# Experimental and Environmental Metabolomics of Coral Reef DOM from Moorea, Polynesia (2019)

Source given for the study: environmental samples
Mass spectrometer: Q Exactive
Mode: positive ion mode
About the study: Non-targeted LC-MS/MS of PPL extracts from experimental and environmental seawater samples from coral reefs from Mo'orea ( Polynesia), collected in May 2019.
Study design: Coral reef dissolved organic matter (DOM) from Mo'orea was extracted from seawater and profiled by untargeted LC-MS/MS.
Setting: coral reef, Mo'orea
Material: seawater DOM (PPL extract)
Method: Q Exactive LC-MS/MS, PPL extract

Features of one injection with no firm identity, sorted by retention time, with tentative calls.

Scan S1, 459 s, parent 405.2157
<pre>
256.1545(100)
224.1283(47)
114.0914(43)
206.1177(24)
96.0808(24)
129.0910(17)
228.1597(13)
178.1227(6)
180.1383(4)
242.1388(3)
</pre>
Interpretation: Low-mass fragments fit 129.0910 C7H13O2+, 114.0914 C6H12NO+, 96.0808 C6H10N+. No confident formula. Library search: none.

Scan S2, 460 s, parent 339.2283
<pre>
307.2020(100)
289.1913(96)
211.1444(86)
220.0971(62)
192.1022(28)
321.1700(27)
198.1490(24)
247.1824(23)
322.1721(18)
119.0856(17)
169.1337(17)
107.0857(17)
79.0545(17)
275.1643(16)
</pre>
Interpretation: Losses from the precursor: CH4O to 307.2020. Low-mass fragments fit 169.1337 C9H17N2O+, 119.0856 C9H11+, 107.0857 C8H11+, 79.0545 C6H7+. Ranked ion formulas (unconfirmed): C18H31N2O4+, score 0.15. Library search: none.

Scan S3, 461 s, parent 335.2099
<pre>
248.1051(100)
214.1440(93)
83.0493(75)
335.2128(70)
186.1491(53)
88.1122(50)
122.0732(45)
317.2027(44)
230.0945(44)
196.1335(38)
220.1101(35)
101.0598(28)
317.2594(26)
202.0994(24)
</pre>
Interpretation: Low-mass fragments fit 101.0598 C5H9O2+, 88.1122 C5H14N+, 83.0493 C5H7O+. No confident formula. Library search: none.

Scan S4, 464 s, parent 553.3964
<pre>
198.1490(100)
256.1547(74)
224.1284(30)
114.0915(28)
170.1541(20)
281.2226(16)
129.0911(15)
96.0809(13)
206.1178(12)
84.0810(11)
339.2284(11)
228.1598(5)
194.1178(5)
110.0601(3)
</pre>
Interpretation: Low-mass fragments fit 170.1541 C10H20NO+, 129.0911 C7H13O2+, 114.0915 C6H12NO+, 96.0809 C6H10N+, 84.0810 C5H10N+. Ranked ion formulas (unconfirmed): C29H53N4O6+, score 0.43. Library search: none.

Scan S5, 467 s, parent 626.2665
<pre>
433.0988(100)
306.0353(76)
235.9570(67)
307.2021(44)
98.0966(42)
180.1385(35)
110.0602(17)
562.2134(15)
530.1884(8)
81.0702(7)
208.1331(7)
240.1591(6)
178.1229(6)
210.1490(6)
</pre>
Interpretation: Low-mass fragments fit 110.0602 C6H8NO+, 98.0966 C6H12N+, 81.0702 C6H9+. No confident formula. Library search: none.

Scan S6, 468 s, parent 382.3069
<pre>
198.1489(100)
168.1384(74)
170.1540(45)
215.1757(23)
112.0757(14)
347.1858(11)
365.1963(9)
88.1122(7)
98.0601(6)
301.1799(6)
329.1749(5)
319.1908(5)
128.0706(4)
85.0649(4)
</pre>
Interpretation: Ion formula probably C21H40N3O3+.
Annotated peaks: m/z 215.1757 C11H23N2O2+ | m/z 198.1489 C11H20NO2+ | m/z 170.1540 C10H20NO+ | m/z 168.1384 C10H18NO+ | m/z 112.0757 C6H10NO+ | m/z 98.0601 C5H8NO+ | m/z 88.1122 C5H14N+
Candidates for C21H39N3O3 [M+H]+, with the chance of each: C=CC(NC(=O)C(CC)C(C)C)C(O)NC(C=CC(=O)NCCC)C(C)C (18%) | something else (82%)

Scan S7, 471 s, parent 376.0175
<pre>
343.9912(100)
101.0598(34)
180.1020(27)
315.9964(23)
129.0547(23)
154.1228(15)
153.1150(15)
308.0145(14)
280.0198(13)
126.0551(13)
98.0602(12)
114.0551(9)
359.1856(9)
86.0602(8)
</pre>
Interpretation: Losses from the precursor: CH4O to 343.9912, C2H4O2 to 315.9964. Low-mass fragments fit 154.1228 C9H16NO+, 129.0547 C6H9O3+, 126.0551 C6H8NO2+, 114.0551 C5H8NO2+, 101.0598 C5H9O2+, 98.0602 C5H8NO+, 86.0602 C4H8NO+. No confident formula. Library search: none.

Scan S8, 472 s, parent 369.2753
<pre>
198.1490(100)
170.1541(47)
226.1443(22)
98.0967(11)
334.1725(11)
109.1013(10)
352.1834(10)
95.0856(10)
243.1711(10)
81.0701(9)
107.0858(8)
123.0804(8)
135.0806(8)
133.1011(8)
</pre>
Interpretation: Ion formula probably C20H37N2O4+.
Annotated peaks: m/z 243.1711 C12H23N2O3+ | m/z 226.1443 C12H20NO3+ | m/z 198.1490 C11H20NO2+ | m/z 170.1541 C10H20NO+ | m/z 135.0806 C9H11O+ | m/z 133.1011 C10H13+ | m/z 123.0804 C8H11O+ | m/z 109.1013 C8H13+ | m/z 107.0858 C8H11+ | m/z 98.0967 C6H12N+ | m/z 95.0856 C7H11+ | m/z 81.0701 C6H9+

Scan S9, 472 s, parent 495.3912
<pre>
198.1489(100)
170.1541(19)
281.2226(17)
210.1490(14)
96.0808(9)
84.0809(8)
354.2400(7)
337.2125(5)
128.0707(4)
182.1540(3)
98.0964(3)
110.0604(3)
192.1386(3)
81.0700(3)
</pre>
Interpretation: Low-mass fragments fit 170.1541 C10H20NO+, 96.0808 C6H10N+, 84.0809 C5H10N+. Ranked ion formulas (unconfirmed): C27H51N4O4+, score 0.34. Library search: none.

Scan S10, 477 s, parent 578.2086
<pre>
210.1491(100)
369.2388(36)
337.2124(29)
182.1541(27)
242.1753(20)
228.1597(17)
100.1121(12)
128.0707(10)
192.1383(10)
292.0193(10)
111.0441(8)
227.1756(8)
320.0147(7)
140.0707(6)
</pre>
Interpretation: Low-mass fragments fit 140.0707 C7H10NO2+, 111.0441 C6H7O2+, 100.1121 C6H14N+. No confident formula. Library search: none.

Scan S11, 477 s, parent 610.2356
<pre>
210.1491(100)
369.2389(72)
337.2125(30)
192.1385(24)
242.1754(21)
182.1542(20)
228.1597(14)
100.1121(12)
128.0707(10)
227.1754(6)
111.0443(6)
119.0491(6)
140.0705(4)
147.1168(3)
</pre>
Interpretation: Low-mass fragments fit 111.0443 C6H7O2+, 100.1121 C6H14N+. No confident formula. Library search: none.

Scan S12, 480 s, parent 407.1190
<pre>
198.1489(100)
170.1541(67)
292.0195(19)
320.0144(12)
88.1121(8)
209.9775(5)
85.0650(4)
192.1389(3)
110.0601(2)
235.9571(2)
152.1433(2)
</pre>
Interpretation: Low-mass fragments fit 170.1541 C10H20NO+, 88.1121 C5H14N+. Ranked ion formulas (unconfirmed): C20H24ClN2O3S+, score 0.47. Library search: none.

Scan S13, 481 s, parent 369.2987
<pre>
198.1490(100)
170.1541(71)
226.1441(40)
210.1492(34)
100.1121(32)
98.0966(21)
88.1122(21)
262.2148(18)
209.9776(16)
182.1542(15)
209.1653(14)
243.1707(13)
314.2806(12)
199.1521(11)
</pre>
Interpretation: Low-mass fragments fit 100.1121 C6H14N+, 98.0966 C6H12N+, 88.1122 C5H14N+. No confident formula. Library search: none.

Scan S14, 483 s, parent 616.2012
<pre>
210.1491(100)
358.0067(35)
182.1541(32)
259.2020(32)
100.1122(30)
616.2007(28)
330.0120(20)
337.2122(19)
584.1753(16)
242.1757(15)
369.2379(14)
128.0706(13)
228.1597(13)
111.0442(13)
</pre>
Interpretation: Losses from the precursor: CH4O to 584.1753. Low-mass fragments fit 111.0442 C6H7O2+, 100.1122 C6H14N+. No confident formula. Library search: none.

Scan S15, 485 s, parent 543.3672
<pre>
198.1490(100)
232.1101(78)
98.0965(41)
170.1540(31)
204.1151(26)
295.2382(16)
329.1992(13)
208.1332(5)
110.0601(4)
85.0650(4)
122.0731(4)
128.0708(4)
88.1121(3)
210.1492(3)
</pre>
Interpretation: Low-mass fragments fit 170.1540 C10H20NO+, 98.0965 C6H12N+. No confident formula. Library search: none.

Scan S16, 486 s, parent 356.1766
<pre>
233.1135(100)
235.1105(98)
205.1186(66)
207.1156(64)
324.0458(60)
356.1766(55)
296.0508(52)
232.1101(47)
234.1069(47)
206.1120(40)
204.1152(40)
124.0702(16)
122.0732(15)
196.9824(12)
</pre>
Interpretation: No confident formula. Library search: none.

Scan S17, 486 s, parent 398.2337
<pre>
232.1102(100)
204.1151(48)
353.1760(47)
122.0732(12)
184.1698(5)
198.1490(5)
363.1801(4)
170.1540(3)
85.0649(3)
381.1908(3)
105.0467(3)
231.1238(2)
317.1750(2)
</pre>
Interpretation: Losses from the precursor: C2H7N to 353.1760. Ranked ion formulas (unconfirmed): C24H32NO4+, score 0.29. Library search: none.

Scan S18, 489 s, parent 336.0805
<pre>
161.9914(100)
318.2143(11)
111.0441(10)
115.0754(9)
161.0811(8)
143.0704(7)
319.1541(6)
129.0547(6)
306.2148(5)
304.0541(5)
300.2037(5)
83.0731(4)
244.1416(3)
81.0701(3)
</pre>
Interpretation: Low-mass fragments fit 161.0811 C7H13O4+, 143.0704 C7H11O3+, 129.0547 C6H9O3+, 115.0754 C6H11O2+, 111.0441 C6H7O2+. No confident formula. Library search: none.

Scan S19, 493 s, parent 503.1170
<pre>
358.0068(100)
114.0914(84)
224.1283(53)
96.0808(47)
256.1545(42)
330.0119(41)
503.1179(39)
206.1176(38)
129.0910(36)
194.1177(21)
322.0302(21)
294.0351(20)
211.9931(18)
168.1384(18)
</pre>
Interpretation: Low-mass fragments fit 168.1384 C10H18NO+, 129.0910 C7H13O2+, 114.0914 C6H12NO+, 96.0808 C6H10N+. Ranked ion formulas (unconfirmed): C18H24N4O11P+, score 0.23. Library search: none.

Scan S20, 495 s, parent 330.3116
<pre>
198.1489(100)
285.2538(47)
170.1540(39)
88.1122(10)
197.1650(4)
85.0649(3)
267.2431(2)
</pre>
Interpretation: Losses from the precursor: C2H7N to 285.2538. Low-mass fragments fit 170.1540 C10H20NO+, 88.1122 C5H14N+. Ranked ion formulas (unconfirmed): C18H40N3O2+, score 0.19. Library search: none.

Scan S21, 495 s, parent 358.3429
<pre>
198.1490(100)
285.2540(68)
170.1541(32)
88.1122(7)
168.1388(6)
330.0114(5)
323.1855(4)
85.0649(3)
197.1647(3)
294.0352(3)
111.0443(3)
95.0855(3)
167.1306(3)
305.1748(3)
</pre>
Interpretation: Low-mass fragments fit 170.1541 C10H20NO+, 88.1122 C5H14N+. Ranked ion formulas (unconfirmed): C20H44N3O2+, score 0.09. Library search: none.

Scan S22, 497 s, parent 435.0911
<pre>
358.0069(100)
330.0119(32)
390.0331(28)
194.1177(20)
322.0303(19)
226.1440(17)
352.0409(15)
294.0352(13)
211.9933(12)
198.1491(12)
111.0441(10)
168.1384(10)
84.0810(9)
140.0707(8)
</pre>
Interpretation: Losses from the precursor: C2H7N to 390.0331. Low-mass fragments fit 168.1384 C10H18NO+, 140.0707 C7H10NO2+, 111.0441 C6H7O2+, 84.0810 C5H10N+. Ranked ion formulas (unconfirmed): C14H20N4O10P+, score 0.27. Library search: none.

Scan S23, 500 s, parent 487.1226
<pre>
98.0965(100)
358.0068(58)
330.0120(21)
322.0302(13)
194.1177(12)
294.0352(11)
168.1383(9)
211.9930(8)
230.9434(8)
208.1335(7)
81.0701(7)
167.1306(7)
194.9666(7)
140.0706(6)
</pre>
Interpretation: Low-mass fragments fit 168.1383 C10H18NO+, 140.0706 C7H10NO2+, 98.0965 C6H12N+, 81.0701 C6H9+. No confident formula. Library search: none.

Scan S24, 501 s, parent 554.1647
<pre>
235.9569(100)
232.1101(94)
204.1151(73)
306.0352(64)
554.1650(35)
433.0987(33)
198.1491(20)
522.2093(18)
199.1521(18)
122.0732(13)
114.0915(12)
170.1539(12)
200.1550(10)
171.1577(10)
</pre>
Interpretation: Low-mass fragments fit 170.1539 C10H20NO+, 114.0915 C6H12NO+. Ranked ion formulas (unconfirmed): C21H33NO14P+, score 0.31. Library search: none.

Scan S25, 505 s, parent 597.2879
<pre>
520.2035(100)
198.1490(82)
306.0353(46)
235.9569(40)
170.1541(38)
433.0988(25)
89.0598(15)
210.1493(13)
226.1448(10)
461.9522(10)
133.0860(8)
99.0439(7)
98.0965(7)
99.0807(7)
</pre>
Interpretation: Low-mass fragments fit 170.1541 C10H20NO+, 133.0860 C6H13O3+, 99.0807 C6H11O+, 99.0439 C5H7O2+, 98.0965 C6H12N+, 89.0598 C4H9O2+. No confident formula. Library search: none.

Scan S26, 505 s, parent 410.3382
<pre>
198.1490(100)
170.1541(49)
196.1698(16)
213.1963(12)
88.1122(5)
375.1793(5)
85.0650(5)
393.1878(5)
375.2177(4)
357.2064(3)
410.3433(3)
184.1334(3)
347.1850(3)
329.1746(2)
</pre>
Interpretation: C23H44N3O3+; most likely C23H43N3O3 as [M+H]+. No structure assigned.
Annotated peaks: m/z 213.1963 C12H25N2O+ | m/z 198.1490 C11H20NO2+ | m/z 196.1698 C12H22NO+ | m/z 170.1541 C10H20NO+ | m/z 88.1122 C5H14N+ | m/z 85.0650 C5H9O+

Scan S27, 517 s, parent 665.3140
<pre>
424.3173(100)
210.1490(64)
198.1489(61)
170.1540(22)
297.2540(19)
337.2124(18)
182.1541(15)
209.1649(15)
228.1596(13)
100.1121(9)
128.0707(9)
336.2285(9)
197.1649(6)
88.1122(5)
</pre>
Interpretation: Low-mass fragments fit 170.1540 C10H20NO+, 100.1121 C6H14N+, 88.1122 C5H14N+. No confident formula. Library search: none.

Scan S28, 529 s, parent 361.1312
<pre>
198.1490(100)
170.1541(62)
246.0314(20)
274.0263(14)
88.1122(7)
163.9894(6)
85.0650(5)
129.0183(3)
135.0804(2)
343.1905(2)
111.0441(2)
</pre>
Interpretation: Ranked ion formulas (unconfirmed): C18H22N2O4P+, score 0.64. The first would be C18H21N2O4P as [M+H]+. If C18H22N2O4P+: peaks explained: 274.0263 C13H9NO4P+, 246.0314 C12H9NO3P+, 88.1122 C5H14N+, 85.0650 C5H9O+. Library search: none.

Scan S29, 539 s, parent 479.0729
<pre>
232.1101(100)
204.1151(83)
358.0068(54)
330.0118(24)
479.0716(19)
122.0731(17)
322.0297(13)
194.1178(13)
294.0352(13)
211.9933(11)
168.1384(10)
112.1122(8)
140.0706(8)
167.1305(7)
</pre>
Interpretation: Low-mass fragments fit 168.1384 C10H18NO+, 140.0706 C7H10NO2+, 112.1122 C7H14N+. No confident formula. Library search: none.
